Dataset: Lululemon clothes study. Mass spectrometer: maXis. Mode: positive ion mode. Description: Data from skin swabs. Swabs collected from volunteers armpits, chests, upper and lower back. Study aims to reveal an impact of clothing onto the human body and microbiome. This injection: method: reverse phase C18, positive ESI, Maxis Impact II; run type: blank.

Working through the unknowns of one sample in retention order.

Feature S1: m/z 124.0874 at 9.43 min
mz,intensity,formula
96.0539,3,C4H6N3+
97.0637,3,
124.0876,100,precursor
Annotation: Ion formula probably C6H10N3+. This scan alone may not settle the call. Estimated probability 0.73.
Possible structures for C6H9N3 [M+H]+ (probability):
- N-ethylpyrimidin-2-amine, CCNc1ncccn1 0.11
- 4-(azetidin-1-yl)-1H-pyrazole, c1n[nH]cc1N1CCC1 0.03
- something else 0.86

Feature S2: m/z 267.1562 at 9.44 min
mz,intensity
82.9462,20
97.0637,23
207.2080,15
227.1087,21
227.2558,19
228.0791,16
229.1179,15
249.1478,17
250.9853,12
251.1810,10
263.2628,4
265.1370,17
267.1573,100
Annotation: Ion formula probably C15H23O4+. This scan alone may not settle the call.

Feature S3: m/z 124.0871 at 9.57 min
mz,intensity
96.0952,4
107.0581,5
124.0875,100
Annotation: Composition C6H10N3+; not identified further. This scan alone may not settle the call.
